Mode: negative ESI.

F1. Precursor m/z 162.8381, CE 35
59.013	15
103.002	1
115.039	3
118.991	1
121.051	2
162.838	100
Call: Unknown. tR 676 s.

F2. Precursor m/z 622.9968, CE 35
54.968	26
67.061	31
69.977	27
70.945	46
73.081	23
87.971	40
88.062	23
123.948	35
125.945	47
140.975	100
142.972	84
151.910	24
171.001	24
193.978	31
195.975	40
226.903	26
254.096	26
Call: Likely inorganic or metal-containing ion. Estimated probability 0.65. tR 647 s.

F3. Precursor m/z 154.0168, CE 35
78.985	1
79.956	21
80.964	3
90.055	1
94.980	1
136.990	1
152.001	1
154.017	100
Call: Likely inorganic or metal-containing ion. Estimated probability 0.80. tR 674 s.

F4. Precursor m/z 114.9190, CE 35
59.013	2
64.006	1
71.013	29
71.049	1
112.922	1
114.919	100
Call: Unassigned. tR 681 s.

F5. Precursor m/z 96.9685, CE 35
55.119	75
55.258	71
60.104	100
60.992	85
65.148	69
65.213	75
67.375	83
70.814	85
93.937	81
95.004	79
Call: Likely inorganic or metal-containing ion. A better scan would help confirm this. Estimated probability 0.78. tR 663 s.

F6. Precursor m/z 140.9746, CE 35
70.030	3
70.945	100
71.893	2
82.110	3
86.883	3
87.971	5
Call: Likely inorganic or metal-containing ion. Estimated probability 0.65. tR 647 s.

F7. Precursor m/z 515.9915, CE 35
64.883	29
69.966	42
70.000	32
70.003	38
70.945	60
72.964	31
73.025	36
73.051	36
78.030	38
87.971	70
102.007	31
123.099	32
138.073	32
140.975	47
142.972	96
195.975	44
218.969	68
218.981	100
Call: Likely inorganic or metal-containing ion. Estimated probability 0.65. tR 656 s.

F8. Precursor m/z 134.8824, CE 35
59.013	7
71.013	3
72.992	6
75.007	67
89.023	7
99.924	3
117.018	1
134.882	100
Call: Unknown. The spectrum may be mixed. tR 688 s.

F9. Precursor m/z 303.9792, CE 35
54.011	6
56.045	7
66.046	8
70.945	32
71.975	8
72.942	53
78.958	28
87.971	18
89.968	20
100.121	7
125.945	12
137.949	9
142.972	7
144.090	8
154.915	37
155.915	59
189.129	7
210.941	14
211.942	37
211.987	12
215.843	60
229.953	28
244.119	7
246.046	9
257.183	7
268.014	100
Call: Likely inorganic or metal-containing ion. Estimated probability 0.65. tR 669 s.

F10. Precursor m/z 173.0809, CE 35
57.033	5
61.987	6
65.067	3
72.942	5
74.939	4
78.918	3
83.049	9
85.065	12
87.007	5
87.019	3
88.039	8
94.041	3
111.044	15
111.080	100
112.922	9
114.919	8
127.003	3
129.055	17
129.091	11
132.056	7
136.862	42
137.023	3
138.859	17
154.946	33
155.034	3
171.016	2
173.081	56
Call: Small ions: 129.091 C7H13O2-, 129.055 C6H9O3-, 57.033 C3H5O-. The spectrum may be mixed. tR 659 s.

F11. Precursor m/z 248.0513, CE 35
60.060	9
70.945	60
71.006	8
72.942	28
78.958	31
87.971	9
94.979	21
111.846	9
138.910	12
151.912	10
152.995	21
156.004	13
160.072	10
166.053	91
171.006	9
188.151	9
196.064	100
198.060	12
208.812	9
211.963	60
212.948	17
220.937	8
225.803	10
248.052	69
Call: Likely inorganic or metal-containing ion. A better scan would help confirm this. Estimated probability 0.78. tR 646 s.

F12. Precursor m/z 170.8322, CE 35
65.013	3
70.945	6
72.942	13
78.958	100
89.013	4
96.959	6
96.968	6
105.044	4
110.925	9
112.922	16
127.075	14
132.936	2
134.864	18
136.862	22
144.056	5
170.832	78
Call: Likely inorganic or metal-containing ion. Estimated probability 0.80. The spectrum may be mixed. tR 653 s.

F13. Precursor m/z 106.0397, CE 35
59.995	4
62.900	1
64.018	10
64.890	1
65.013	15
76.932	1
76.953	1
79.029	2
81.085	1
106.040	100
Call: Small ions: 79.029 C4H3N2-, 64.018 C4H2N-. tR 657 s.

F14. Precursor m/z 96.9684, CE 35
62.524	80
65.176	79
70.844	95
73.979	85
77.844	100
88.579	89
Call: Likely inorganic or metal-containing ion. A better scan would help confirm this. Estimated probability 0.78. tR 674 s.

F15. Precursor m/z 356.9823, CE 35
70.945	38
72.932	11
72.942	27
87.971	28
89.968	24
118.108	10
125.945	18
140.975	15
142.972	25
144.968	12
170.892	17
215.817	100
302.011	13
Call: Likely inorganic or metal-containing ion. Estimated probability 0.80. tR 660 s.

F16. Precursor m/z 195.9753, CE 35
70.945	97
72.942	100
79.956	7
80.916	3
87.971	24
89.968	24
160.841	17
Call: Likely inorganic or metal-containing ion. Estimated probability 0.80. tR 650 s.

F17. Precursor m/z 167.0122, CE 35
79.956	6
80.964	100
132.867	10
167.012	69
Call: Likely inorganic or metal-containing ion. Estimated probability 0.80. tR 660 s.

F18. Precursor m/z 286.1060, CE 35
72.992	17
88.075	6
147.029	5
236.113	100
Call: Small ions: 88.075 C4H10NO-, 72.992 C2HO3-. tR 673 s.

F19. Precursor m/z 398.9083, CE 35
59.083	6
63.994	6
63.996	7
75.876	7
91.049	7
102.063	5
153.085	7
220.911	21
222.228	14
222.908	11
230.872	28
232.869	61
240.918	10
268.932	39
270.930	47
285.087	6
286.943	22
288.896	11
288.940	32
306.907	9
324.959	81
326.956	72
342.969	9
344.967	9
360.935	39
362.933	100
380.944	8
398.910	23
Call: Likely inorganic or metal-containing ion. Estimated probability 0.80. tR 672 s.

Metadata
MS platform: Q Exactive
Method: HILIC negative mode DDA
Setting: Puget Sound seawater, 8 m depth, summer
Time: 96 hours
Latitude and longitude as deposited: 48.15 N, 123.01 W
Dose: 90 nM
Treatment: 13C7,15N-labelled homarine
Material: marine particulate matter on filter
Dataset: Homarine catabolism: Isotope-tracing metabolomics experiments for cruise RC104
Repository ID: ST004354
